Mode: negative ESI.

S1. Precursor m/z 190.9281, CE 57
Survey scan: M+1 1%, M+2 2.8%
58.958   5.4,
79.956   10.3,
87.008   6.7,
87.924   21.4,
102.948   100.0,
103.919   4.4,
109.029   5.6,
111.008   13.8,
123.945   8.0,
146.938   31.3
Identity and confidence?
Reads as inorganic or metal-containing ion. It comes off at 26 s.

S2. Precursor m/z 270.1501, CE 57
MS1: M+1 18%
58.041   10.9,
71.015   13.7,
85.969   12.7,
104.941   12.0,
122.096   13.9 [C8H12N- (loss of C9H8O2)],
156.081   34.7 [C11H10N- (loss of C6H10O2)],
270.150   100.0 [C17H20NO2- (precursor)]
Identity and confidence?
Best ion formula, uncertain: C17H20NO2-. It comes off at 25 s.

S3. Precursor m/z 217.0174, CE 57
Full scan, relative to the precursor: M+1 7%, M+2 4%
79.957   19.2,
122.036   16.7,
137.060   100.0 [C8H9O2- (loss of SO3)],
217.017   70.8 [C8H9O5S- (precursor)]
Which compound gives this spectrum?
Ion C8H9O5S-, likely [M-H]- of C8H10O5S; structure open. Class: Organic sulfuric acids and derivatives. It comes off at 21 s.
Chance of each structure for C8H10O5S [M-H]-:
0.39 2-methoxy-4-methylphenol sulfate, COc1cc(C)ccc1OS(=O)(=O)O
0.61 none of these

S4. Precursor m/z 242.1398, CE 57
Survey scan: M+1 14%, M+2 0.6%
142.065   2.6,
147.032   3.3,
156.080   2.4,
162.055   15.8 [C9H8NO2- (loss of C3H12O2)],
170.155   9.3 [C10H20NO- (loss of C2O3)],
198.128   2.7,
198.150   100.0 [C11H20NO2- (loss of CO2)],
198.182   2.1,
242.140   8.6 [C12H20NO4- (precursor)]
What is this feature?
Best ion formula, uncertain: C12H20NO4-. It comes off at 25 s.

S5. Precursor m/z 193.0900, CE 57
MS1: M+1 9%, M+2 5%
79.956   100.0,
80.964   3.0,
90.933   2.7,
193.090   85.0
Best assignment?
[M-H]- of C8H18O3S; best candidate, uncertain: octane-1-sulfonic acid, CCCCCCCCS(=O)(=O)O. Class: Organic sulfonic acids and derivatives. It comes off at 27 s.
Chance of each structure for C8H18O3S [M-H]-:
0.66 octane-1-sulfonic acid, CCCCCCCCS(=O)(=O)O
0.34 none of these

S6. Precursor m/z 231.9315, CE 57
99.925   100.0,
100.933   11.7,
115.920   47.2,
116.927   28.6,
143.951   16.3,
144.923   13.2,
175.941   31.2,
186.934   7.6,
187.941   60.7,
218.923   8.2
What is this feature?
Reads as inorganic or metal-containing ion. It comes off at 27 s.

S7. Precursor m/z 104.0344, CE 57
72.008   67.0 [C2H2NO2- (loss of CH4O)],
74.024   100.0 [C2H4NO2- (loss of CH2O)],
90.118   32.3,
104.034   68.8 [C3H6NO3- (precursor)]
Which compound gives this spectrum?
[M-H]- of C3H7NO3; best candidate, uncertain: SERINE, NC(CO)C(=O)O. It comes off at 24 s.
Chance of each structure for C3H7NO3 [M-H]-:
0.63 SERINE, NC(CO)C(=O)O
0.05 2,3-dihydroxypropanamide, NC(=O)C(O)CO
0.32 none of these

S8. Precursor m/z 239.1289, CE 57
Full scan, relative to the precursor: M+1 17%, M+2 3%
74.990   14.3,
97.922   11.4,
120.127   9.9,
150.037   11.6,
154.063   23.5,
174.016   14.1,
195.139   100.0 [C12H19O2- (loss of CO2)],
223.027   39.5
Which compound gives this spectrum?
Best ion formula, uncertain: C13H19O4-. It comes off at 23 s.

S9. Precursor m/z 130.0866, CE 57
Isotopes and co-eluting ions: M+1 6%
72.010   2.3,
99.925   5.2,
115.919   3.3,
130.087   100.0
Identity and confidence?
Best ion formula, uncertain: C6H12NO2-. It comes off at 20 s.

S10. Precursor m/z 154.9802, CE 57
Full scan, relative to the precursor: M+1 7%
56.979   4.4 [C2HS- (loss of C4H2O3)],
70.995   44.0 [C3H3S- (loss of C3O3)],
80.964   5.2,
95.013   7.7 [C5H3O2- (loss of COS)],
98.990   17.7 [C4H3OS- (loss of C2O2)],
106.089   4.3,
126.985   44.0 [C5H3O2S- (loss of CO)],
154.980   100.0 [C6H3O3S- (precursor)]
What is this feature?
Ion C6H3O3S-, likely [M-H]- of C6H4O3S; structure open. It comes off at 27 s.
Chance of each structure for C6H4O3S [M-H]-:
0.19 2-hydroxy-6-sulfanylcyclohexa-2,5-diene-1,4-dione, O=C1C=C(O)C(=O)C(S)=C1
0.19 2-hydroxy-3-sulfanylcyclohexa-2,5-diene-1,4-dione, O=C1C=CC(=O)C(S)=C1O
0.04 thieno[3,2-b]furan-2,5-diol, Oc1cc2sc(O)cc2o1
0.58 none of these

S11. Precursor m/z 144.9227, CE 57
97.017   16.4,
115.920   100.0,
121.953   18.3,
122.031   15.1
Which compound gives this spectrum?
Reads as inorganic or metal-containing ion. The spectrum may be mixed. It comes off at 23 s.

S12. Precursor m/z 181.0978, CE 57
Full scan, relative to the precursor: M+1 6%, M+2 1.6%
68.995   6.8,
92.919   58.8,
95.024   5.5 [C4H3N2O- (loss of C5H10O)],
121.029   10.8 [C7H5O2- (loss of C2H8N2)],
136.909   31.0,
137.035   100.0 [C6H5N2O2- (loss of C3H8)],
137.072   33.8 [C7H9N2O- (loss of C2H4O)],
149.024   20.4,
170.033   9.3,
181.098   91.8 [C9H13N2O2- (precursor)]
Best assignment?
Ion C9H13N2O2-, likely [M-H]- of C9H14N2O2; structure open. It comes off at 27 s.
Chance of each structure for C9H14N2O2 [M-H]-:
0.26 5-pentan-2-yl-1H-pyrimidine-2,4-dione, CCCC(C)c1c[nH]c(=O)[nH]c1=O
0.07 CCC1(CC)C(=O)NC(=O)N=C1C (in silico)
0.05 6-methyl-5-(2-methylpropyl)-1H-pyrimidine-2,4-dione, Cc1[nH]c(=O)[nH]c(=O)c1CC(C)C
0.03 5,5-diethyl-2-methyl-1H-pyrimidine-4,6-dione, CCC1(CC)C(=O)N=C(C)NC1=O
0.59 none of these

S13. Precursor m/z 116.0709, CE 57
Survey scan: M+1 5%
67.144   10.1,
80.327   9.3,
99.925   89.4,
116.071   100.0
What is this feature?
Ion formula C5H10NO2-; adduct and structure open. A better scan would help confirm this. It comes off at 29 s.

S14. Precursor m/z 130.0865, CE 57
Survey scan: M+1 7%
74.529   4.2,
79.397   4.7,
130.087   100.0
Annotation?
Best ion formula, uncertain: C6H12NO2-. A better scan would help confirm this. It comes off at 25 s.

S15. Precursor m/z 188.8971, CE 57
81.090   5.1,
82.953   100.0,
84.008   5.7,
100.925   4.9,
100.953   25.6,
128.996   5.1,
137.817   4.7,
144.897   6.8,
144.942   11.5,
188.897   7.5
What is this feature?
Reads as inorganic or metal-containing ion. It comes off at 21 s.

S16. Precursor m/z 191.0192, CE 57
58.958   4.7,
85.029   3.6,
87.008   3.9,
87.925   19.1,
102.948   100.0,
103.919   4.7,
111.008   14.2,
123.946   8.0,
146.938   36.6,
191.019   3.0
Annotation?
Ion formula C6H7O7-; adduct and structure open. Much of the strong signal is not assigned to this ion. The spectrum may be mixed. It comes off at 23 s.

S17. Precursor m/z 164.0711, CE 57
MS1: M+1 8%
61.941   9.1,
72.008   47.0 [C2H2NO2- (loss of C7H8)],
116.928   11.1,
147.044   100.0 [C9H7O2- (loss of NH3)],
164.071   79.4 [C9H10NO2- (precursor)]
Best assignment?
[M-H]- of C9H11NO2; probably Phenylalanine, NC(Cc1ccccc1)C(=O)O or a near isomer. Class: Carboxylic acids and derivatives. It comes off at 22 s.
Chance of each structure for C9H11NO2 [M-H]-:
0.45 Phenylalanine, NC(Cc1ccccc1)C(=O)O
0.55 none of these

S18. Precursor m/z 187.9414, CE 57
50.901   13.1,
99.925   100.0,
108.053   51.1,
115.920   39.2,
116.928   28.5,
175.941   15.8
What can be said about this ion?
Reads as inorganic or metal-containing ion. It comes off at 23 s.

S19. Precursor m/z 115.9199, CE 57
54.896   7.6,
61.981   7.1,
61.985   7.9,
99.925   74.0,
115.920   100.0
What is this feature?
Reads as inorganic or metal-containing ion. The spectrum may be mixed. It comes off at 28 s.

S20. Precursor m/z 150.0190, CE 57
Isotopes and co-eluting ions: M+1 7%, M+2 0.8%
95.013   7.3 [C5H3O2- (loss of C2HNO)],
107.037   4.6,
108.045   18.6,
109.016   6.0,
122.032   7.5,
123.008   98.0,
123.031   4.5,
150.019   100.0 [C7H4NO3- (precursor)]
Annotation?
Best ion formula, uncertain: C7H4NO3-. It comes off at 25 s.
Chance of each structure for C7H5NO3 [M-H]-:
0.07 N-(3,6-dioxocyclohexa-1,4-dien-1-yl)formamide, O=CNC1=CC(=O)C=CC1=O
0.06 1,3-benzoxazole-4,7-diol, Oc1ccc(O)c2ocnc12
0.05 O=CNC1=CC(=O)C(=O)C=C1 (in silico)
0.03 1,3-benzoxazole-6,7-diol, Oc1ccc2ncoc2c1O
0.79 none of these

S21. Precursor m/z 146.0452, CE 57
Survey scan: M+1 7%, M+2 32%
102.055   100.0 [C4H8NO2- (loss of CO2)],
120.098   20.3,
128.035   28.8 [C5H6NO3- (loss of H2O)],
130.942   21.3
Which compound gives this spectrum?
Likely glutamic acid, NC(CCC(=O)O)C(=O)O (C5H9NO4, [M-H]-). Class: Carboxylic acids and derivatives. It comes off at 22 s.
Chance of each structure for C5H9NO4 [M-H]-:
0.73 glutamic acid, NC(CCC(=O)O)C(=O)O
0.27 none of these

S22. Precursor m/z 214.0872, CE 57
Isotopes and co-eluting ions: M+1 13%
66.034   100.0 [C4H4N- (loss of C9H8O2)],
78.958   9.4,
104.943   6.0,
116.050   6.2 [C8H6N- (loss of C5H6O2)],
130.086   19.9,
137.033   5.0,
147.044   8.7 [C9H7O2- (loss of C4H5N)],
170.118   57.0,
177.902   19.1,
214.089   29.5
Identity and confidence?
Likely 3-phenyl-2-pyrrolylpropanoic acid, O=C(O)C(Cc1ccccc1)n1cccc1 (C13H13NO2, [M-H]-). It comes off at 28 s.
Chance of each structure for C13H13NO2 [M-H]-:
0.79 3-phenyl-2-pyrrolylpropanoic acid, O=C(O)C(Cc1ccccc1)n1cccc1
0.21 none of these

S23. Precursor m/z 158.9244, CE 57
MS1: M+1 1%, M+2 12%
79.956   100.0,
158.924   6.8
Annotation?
[M-H]- of CH4O3S3; best candidate, uncertain: (sulfodisulfanyl)methane, CSSS(=O)(=O)O. A better scan would help confirm this. It comes off at 25 s.
Chance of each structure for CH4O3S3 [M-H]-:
0.69 (sulfodisulfanyl)methane, CSSS(=O)(=O)O
0.31 none of these

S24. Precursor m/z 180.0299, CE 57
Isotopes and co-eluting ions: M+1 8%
74.958   12.9,
109.028   100.0 [C6H5O2- (loss of C2HNO2)],
138.055   22.3,
153.019   86.1 [C7H5O4- (loss of HCN)],
180.029   30.8 [C8H6NO4- (precursor)]
Which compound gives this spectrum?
Ion C8H6NO4-, likely [M-H]- of C8H7NO4; structure open. It comes off at 23 s.

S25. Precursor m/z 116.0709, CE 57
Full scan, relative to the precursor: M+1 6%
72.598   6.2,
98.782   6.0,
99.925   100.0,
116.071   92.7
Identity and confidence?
Ion formula C5H10NO2-; adduct and structure open. A better scan would help confirm this. It comes off at 21 s.

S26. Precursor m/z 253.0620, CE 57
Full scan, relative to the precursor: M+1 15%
122.904   1.8,
136.083   1.6,
139.041   1.7,
140.050   2.8,
165.045   2.9,
167.061   41.4 [C11H7N2- (loss of C3H2O3)],
172.989   2.0,
194.048   3.3,
209.072   100.0 [C13H9N2O- (loss of CO2)],
253.063   15.6 [C14H9N2O3- (precursor)]
What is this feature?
[M-H]- of C14H10N2O3; best candidate, uncertain: 9H-Pyrido(3,4-b)indole-3-carboxylic acid, 1-acetyl-, CC(=O)c1nc(C(=O)O)cc2c1[nH]c1ccccc12. Class: Harmala alkaloids. It comes off at 28 s.
Chance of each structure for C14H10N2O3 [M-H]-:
0.65 9H-Pyrido(3,4-b)indole-3-carboxylic acid, 1-acetyl-, CC(=O)c1nc(C(=O)O)cc2c1[nH]c1ccccc12
0.06 1-acetylpyrido[3,4-b]indole-1-carboxylic acid, CC(=O)C1(C(=O)O)N=CC=C2C1=Nc1ccccc12
0.03 6-acetyl-9H-pyrido[3,4-b]indole-3-carboxylic acid, CC(=O)c1ccc2[nH]c3cnc(C(=O)O)cc3c2c1
0.26 none of these

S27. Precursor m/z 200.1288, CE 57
66.034   1.1,
82.065   2.3,
128.107   8.2 [C7H14NO- (loss of C3H4O2)],
130.087   10.5 [C6H12NO2- (loss of C4H6O)],
156.065   1.8,
156.102   100.0 [C8H14NO2- (loss of C2H4O)],
156.133   1.1,
200.128   4.3 [C10H18NO3- (precursor)]
Annotation?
Ion C10H18NO3-, likely [M-H]- of C10H19NO3; structure open. Class: Carboxylic acids and derivatives. The spectrum may be mixed. It comes off at 29 s.

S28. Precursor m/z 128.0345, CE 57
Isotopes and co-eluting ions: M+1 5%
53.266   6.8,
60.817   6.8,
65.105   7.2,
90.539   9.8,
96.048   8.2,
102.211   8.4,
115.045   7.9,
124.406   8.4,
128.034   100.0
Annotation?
Ion formula C5H6NO3-; adduct and structure open. A better scan would help confirm this. It comes off at 22 s.

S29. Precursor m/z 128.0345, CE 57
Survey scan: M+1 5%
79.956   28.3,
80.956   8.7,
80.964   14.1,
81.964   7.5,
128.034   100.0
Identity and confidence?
Best ion formula, uncertain: C5H6NO3-. It comes off at 27 s.

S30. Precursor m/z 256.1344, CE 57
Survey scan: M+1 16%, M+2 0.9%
54.198   3.3,
73.599   3.0,
108.081   14.1 [C7H10N- (loss of C9H8O2)],
142.066   100.0 [C10H8N- (loss of C6H10O2)],
167.366   3.9,
256.135   97.9 [C16H18NO2- (precursor)]
Annotation?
Best ion formula, uncertain: C16H18NO2-. It comes off at 24 s.

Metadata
MS platform: Thermo Q Exactive HF hybrid Orbitrap
Material: bacterial growth medium
Dose: 20 µM
Medium: Brain Heart Infusion
Run type: medium control
Treatment: Mosapridecitrate
Sample: sample source: bacterial growth media
Project: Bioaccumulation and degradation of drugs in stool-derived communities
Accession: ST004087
